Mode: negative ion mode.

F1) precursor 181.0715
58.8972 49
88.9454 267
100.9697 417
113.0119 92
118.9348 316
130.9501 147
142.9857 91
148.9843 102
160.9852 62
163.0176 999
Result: Ion formula probably C6H13O6-. Some main peaks are unassigned, so the spectrum may be mixed. RT 17.5 min. Collision energy 35.

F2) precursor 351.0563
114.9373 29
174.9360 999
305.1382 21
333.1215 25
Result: Likely inorganic or metal-containing ion. RT 17.6 min. Collision energy 35.

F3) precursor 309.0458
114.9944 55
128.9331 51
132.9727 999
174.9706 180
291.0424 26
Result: Likely inorganic or metal-containing ion. RT 17.7 min. Collision energy 35.

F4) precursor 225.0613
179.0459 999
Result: Ion formula probably C7H13O8-. Some main peaks are unassigned, so the spectrum may be mixed. RT 17.7 min. Collision energy 35.

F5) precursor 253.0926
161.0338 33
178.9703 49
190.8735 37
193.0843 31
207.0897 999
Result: Ion formula probably C9H17O8-. RT 17.7 min. Collision energy 35.

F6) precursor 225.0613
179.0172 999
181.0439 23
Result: Ion formula probably C7H13O8-. A better scan would help confirm this. Some main peaks are unassigned, so the spectrum may be mixed. RT 17.7 min. Collision energy 35.

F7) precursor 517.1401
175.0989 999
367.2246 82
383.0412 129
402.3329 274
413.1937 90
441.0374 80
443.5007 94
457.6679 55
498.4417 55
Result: Formula candidates: C23H25N4O8S- 0.11. RT 17.9 min. Collision energy 35.

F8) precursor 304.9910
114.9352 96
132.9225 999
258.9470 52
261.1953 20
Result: Likely inorganic or metal-containing ion. RT 17.9 min. Collision energy 35.

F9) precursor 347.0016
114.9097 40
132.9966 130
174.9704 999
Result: Formula candidates: C11H11N2O7S2- 0.30. RT 17.9 min. Collision energy 35.

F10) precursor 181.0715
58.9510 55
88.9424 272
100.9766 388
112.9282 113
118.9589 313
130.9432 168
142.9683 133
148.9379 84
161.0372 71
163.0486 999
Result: Ion formula probably C6H13O6-. Some main peaks are unassigned, so the spectrum may be mixed. RT 17.9 min. Collision energy 35.

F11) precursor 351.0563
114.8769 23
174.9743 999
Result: Likely inorganic or metal-containing ion. RT 18.0 min. Collision energy 35.

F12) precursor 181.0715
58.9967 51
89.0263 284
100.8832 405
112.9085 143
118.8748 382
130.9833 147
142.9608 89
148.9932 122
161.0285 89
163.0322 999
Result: Ion formula probably C6H13O6-. A better scan would help confirm this. Some main peaks are unassigned, so the spectrum may be mixed. RT 18.1 min. Collision energy 35.

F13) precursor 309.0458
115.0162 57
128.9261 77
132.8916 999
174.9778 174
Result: Likely inorganic or metal-containing ion. RT 18.1 min. Collision energy 35.

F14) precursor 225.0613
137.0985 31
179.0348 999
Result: Ion formula probably C7H13O8-. A better scan would help confirm this. Some main peaks are unassigned, so the spectrum may be mixed. The spectrum may be mixed. RT 18.1 min. Collision energy 35.

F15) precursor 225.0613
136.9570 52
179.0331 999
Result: Ion formula probably C7H13O8-. A better scan would help confirm this. Some main peaks are unassigned, so the spectrum may be mixed. RT 18.1 min. Collision energy 35.

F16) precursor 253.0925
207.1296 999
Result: Ion formula probably C9H17O8-. Some main peaks are unassigned, so the spectrum may be mixed. RT 18.2 min. Collision energy 35.

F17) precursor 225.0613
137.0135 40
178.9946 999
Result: Ion formula probably C7H13O8-. A better scan would help confirm this. Some main peaks are unassigned, so the spectrum may be mixed. The spectrum may be mixed. RT 18.2 min. Collision energy 35.

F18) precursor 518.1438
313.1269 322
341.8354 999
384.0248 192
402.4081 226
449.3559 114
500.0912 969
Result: Ion formula probably C18H29O17-. The selected precursor is its M+1 isotope peak. The spectrum may be mixed. RT 18.2 min. Collision energy 35.

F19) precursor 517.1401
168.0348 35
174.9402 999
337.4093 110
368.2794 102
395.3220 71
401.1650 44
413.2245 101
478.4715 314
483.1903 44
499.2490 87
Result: Ion formula probably C18H29O17-. A better scan would help confirm this. Some main peaks are unassigned, so the spectrum may be mixed. RT 18.3 min. Collision energy 35.

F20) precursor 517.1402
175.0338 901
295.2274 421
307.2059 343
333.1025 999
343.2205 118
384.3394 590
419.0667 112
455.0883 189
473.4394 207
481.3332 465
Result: Ion formula probably C18H29O17-. A better scan would help confirm this. Some main peaks are unassigned, so the spectrum may be mixed. RT 18.3 min. Collision energy 35.

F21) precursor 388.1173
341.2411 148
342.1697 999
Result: Ion formula probably C13H23O13-. The selected precursor is its M+1 isotope peak. RT 18.3 min. Collision energy 35.

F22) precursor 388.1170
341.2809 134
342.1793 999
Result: Ion formula probably C13H23O13-. The selected precursor is its M+1 isotope peak. RT 18.4 min. Collision energy 35.

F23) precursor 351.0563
170.8352 26
175.0620 999 C7H11O5-
305.0612 92
332.9855 36
Result: Tentatively Ascorbic acid, O=C1OC(C(O)CO)C(O)=C1O or a related isomer (C6H8O6, [2M-H]-). This ion alone may not settle the call. RT 18.5 min. Collision energy 35.

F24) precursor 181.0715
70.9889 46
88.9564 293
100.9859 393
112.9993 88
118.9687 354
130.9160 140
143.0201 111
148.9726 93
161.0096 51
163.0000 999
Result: Composition C6H13O6-; not identified further. A better scan would help confirm this. Some main peaks are unassigned, so the spectrum may be mixed. RT 18.5 min. Collision energy 35.

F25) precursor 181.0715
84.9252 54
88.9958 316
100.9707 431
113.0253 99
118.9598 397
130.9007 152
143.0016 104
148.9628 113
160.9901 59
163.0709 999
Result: Composition C6H13O6-; not identified further. A better scan would help confirm this. Some main peaks are unassigned, so the spectrum may be mixed. RT 18.5 min. Collision energy 35.

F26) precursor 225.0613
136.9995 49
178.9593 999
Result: Ion formula probably C7H13O8-. A better scan would help confirm this. Some main peaks are unassigned, so the spectrum may be mixed. RT 18.5 min. Collision energy 35.

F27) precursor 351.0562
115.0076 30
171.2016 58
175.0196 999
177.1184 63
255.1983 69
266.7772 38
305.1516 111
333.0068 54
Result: Ion formula probably C12H15O12-. This ion alone may not settle the call. Some main peaks are unassigned, so the spectrum may be mixed. RT 18.6 min. Collision energy 35.

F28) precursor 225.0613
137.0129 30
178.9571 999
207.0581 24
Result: Ion formula probably C7H13O8-. Some main peaks are unassigned, so the spectrum may be mixed. RT 18.6 min. Collision energy 35.

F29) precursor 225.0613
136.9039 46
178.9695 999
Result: Ion formula probably C7H13O8-. A better scan would help confirm this. Some main peaks are unassigned, so the spectrum may be mixed. RT 18.6 min. Collision energy 35.

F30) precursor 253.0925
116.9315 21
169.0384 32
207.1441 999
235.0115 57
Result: Ion formula probably C9H17O8-. A better scan would help confirm this. Some main peaks are unassigned, so the spectrum may be mixed. RT 18.7 min. Collision energy 35.

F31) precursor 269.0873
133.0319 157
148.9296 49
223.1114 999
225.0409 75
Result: Formula candidates: C14H13N4S- 0.13. RT 18.7 min. Collision energy 35.

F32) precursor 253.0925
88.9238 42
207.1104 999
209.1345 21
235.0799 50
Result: Ion formula probably C9H17O8-. Some main peaks are unassigned, so the spectrum may be mixed. RT 18.7 min. Collision energy 35.

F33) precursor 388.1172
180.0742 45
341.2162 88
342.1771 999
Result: Ion formula probably C13H23O13-. The selected precursor is its M+1 isotope peak. RT 18.8 min. Collision energy 35.

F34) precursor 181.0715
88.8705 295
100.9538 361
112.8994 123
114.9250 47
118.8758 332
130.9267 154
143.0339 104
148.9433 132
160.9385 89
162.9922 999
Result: Composition C6H13O6-; not identified further. A better scan would help confirm this. Some main peaks are unassigned, so the spectrum may be mixed. RT 18.9 min. Collision energy 35.

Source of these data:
Listed for the study as a whole: Petroselinum crispum, blank sample
Acquired on: LTQ-FT (Thermo Fisher Scientific)
This injection: cultivar: Paramount; tissue: shoot; treatment: cultivation shelf grown
Study: LC-MS analysis of parsley
Accession: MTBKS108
